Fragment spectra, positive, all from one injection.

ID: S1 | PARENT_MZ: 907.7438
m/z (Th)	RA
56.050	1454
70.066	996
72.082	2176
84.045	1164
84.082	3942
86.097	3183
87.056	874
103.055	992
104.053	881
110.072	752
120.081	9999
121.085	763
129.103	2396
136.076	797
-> Low-mass fragments fit 120.081 C8H10N+, 110.072 C5H8N3+, 103.055 C8H7+, 87.056 C3H7N2O+, 86.097 C5H12N+, 84.082 C5H10N+, 84.045 C4H6NO+, 72.082 C4H10N+, 70.066 C4H8N+, 56.050 C3H6N+. Often a marker: 120.081 (phenylalanine immonium), 86.097 (leucine or isoleucine immonium), 84.082 (lysine or pipecolate immonium); isomers are possible. RT 5.6 min.

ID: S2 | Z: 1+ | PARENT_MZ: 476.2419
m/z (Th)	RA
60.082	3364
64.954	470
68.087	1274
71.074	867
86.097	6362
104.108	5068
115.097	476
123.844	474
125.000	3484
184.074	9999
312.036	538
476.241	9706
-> Candidate ion formulas, none certain: C22H39NO8P+ 0.69; C27H35NNaO5+ 0.10. The first would be C22H38NO8P as [M+H]+. If C22H39NO8P+: peaks explained: 184.074 C5H15NO4P+, 125.000 C2H6O4P+, 104.108 C5H14NO+, 86.097 C5H12N+, 60.082 C3H10N+. RT 5.6 min.

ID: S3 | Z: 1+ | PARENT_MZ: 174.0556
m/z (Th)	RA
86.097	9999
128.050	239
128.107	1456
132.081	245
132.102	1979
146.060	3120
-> The ion is C10H8NO2+. This scan alone may not settle the call. Much of the strong signal is not assigned to this ion. RT 5.2 min.

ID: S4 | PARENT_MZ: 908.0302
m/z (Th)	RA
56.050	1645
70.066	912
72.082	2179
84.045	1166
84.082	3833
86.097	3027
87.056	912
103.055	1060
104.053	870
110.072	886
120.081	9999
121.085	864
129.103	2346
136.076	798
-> Low-mass fragments fit 120.081 C8H10N+, 110.072 C5H8N3+, 103.055 C8H7+, 87.056 C3H7N2O+, 86.097 C5H12N+, 84.082 C5H10N+, 84.045 C4H6NO+, 72.082 C4H10N+, 70.066 C4H8N+, 56.050 C3H6N+. Often a marker: 120.081 (phenylalanine immonium), 86.097 (leucine or isoleucine immonium), 84.082 (lysine or pipecolate immonium); isomers are possible. RT 5.6 min.

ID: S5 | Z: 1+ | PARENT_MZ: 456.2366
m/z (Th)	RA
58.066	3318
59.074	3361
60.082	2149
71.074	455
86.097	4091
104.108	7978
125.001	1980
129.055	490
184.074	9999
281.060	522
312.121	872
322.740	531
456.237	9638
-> Ion C19H39NO9P+, likely [M+H]+ of C19H38NO9P; structure open. RT 5.4 min.
Fragment ions: 456.237 = precursor; 184.074 = C5H15NO4P+; 129.055 = C6H9O3+; 125.001 = C2H6O4P+; 104.108 = C5H14NO+; 86.097 = C5H12N+; 60.082 = C3H10N+; 58.066 = C3H8N+
Possible structures for C19H38NO9P [M+H]+ (probability): CCOC(=O)CCCCCCCC(=O)OCC(O)COP(=O)([O-])OCC[N+](C)(C)C (in silico) (0.13); other (0.87)

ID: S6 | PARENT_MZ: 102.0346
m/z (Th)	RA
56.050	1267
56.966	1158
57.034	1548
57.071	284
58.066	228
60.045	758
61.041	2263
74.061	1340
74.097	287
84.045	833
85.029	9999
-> Not annotated. RT 5.1 min.

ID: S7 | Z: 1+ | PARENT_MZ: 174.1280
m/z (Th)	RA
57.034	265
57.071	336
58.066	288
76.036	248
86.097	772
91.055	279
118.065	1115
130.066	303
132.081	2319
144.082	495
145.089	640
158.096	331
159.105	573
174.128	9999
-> Likely 2,2,4-Trimethyl-1,2-dihydroquinoline, CC1=CC(C)(C)Nc2ccccc21 (C12H15N, [M+H]+). RT 5.9 min.
Fragment ions: 174.128 = precursor; 159.105 = C11H13N+•; 145.089 = C10H11N+•; 144.082 = C10H10N+; 132.081 = C9H10N+; 130.066 = C9H8N+; 118.065 = C8H8N+; 91.055 = C7H7+; 86.097 = C5H12N+; 58.066 = C3H8N+; 57.071 = C4H9+
Possible structures for C12H15N [M+H]+ (probability): 2,2,4-Trimethyl-1,2-dihydroquinoline, CC1=CC(C)(C)Nc2ccccc21 (0.79); other (0.21)

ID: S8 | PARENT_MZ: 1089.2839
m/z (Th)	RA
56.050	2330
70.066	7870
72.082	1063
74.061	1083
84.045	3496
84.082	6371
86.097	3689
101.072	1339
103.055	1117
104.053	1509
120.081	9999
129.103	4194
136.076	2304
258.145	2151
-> Low-mass fragments fit 120.081 C8H10N+, 103.055 C8H7+, 101.072 C4H9N2O+, 86.097 C5H12N+, 84.082 C5H10N+, 84.045 C4H6NO+, 74.061 C3H8NO+, 72.082 C4H10N+, 70.066 C4H8N+, 56.050 C3H6N+. Often a marker: 120.081 (phenylalanine immonium), 86.097 (leucine or isoleucine immonium), 84.082 (lysine or pipecolate immonium); isomers are possible. RT 5.9 min.

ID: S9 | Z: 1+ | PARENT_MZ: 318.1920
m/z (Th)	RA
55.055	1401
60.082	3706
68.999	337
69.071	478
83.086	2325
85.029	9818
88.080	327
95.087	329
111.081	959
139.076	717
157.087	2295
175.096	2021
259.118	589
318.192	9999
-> Tentatively the lipid CAR 8:1;O2 (C15H27NO6, [M+H]+). RT 4.8 min.
Fragment ions: 318.192 = precursor; 259.118 = C12H19O6+; 157.087 = C8H13O3+; 139.076 = C8H11O2+; 111.081 = C7H11O+; 85.029 = C4H5O2+; 83.086 = C6H11+; 69.071 = C5H9+; 60.082 = C3H10N+; 55.055 = C4H7+

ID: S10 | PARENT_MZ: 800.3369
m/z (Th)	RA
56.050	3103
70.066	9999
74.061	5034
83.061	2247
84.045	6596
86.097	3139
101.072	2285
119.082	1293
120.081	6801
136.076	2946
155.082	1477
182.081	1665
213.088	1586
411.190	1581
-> Low-mass fragments fit 120.081 C8H10N+, 119.082 C4H11N2O2+, 101.072 C4H9N2O+, 86.097 C5H12N+, 84.045 C4H6NO+, 83.061 C4H7N2+, 74.061 C3H8NO+, 70.066 C4H8N+, 56.050 C3H6N+. Often a marker: 120.081 (phenylalanine immonium), 86.097 (leucine or isoleucine immonium), 84.045 (glutamate or glutamine fragment); isomers are possible. RT 5.2 min.

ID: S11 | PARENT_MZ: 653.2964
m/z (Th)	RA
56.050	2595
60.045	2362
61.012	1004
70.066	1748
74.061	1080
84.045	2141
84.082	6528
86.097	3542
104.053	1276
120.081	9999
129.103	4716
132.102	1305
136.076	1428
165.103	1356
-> Low-mass fragments fit 120.081 C8H10N+, 86.097 C5H12N+, 84.082 C5H10N+, 84.045 C4H6NO+, 74.061 C3H8NO+, 70.066 C4H8N+, 60.045 C2H6NO+, 56.050 C3H6N+. Often a marker: 120.081 (phenylalanine immonium), 86.097 (leucine or isoleucine immonium), 84.082 (lysine or pipecolate immonium); isomers are possible. RT 4.9 min.

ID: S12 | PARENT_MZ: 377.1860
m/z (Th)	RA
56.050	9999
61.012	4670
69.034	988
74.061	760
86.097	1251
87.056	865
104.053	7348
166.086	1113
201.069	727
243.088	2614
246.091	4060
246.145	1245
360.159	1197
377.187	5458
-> [M+H]+ of C15H28N4O5S; a weak lead is Met-Asn-Ile, CCC(C)C(NC(=O)C(CC(N)=O)NC(=O)C(N)CCSC)C(=O)O or something close to it. RT 4.8 min.
Fragment ions: 377.187 = precursor; 246.091 = C9H16N3O3S+; 201.069 = C8H13N2O2S+; 104.053 = C4H10NS+; 87.056 = C3H7N2O+; 86.097 = C5H12N+; 74.061 = C3H8NO+; 69.034 = C4H5O+; 61.012 = C2H5S+; 56.050 = C3H6N+
Possible structures for C15H28N4O5S [M+H]+ (probability): Met-Asn-Ile, CCC(C)C(NC(=O)C(CC(N)=O)NC(=O)C(N)CCSC)C(=O)O (0.35); other (0.65)

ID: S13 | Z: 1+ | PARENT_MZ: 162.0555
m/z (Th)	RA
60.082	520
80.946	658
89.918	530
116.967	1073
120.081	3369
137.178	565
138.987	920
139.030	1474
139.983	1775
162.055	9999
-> No annotation. RT 5.3 min.

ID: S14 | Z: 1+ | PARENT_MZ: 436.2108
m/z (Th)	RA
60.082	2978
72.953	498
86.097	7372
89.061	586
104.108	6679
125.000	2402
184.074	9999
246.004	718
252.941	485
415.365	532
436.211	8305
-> Ion formula probably C19H35NO8P+. RT 5.2 min.
Fragment ions: 436.211 = precursor; 184.074 = C5H15NO4P+; 125.000 = C2H6O4P+; 104.108 = C5H14NO+; 89.061 = C4H9O2+; 86.097 = C5H12N+; 60.082 = C3H10N+

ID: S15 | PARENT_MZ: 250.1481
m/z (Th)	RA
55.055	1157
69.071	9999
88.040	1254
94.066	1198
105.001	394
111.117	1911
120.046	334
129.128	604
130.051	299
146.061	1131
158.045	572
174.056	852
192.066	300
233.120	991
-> Ion formula probably C11H24NO3S+. RT 5.2 min.
Fragment ions: 129.128 = C8H17O+; 111.117 = C8H15+; 94.066 = C6H8N+; 88.040 = C3H6NO2+; 69.071 = C5H9+; 55.055 = C4H7+
Possible structures for C11H23NO3S [M+H]+ (probability): 2-amino-3-(8-hydroxyoctylsulfanyl)propanoic acid, NC(CSCCCCCCCCO)C(=O)O (0.38); other (0.62)

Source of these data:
Source: Mus musculus domesticus
Acquired on: Q Exactive
Material: serum
Dataset: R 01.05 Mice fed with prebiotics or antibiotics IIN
Tags: Mice serum, antibiotics, prebiotics
Accession: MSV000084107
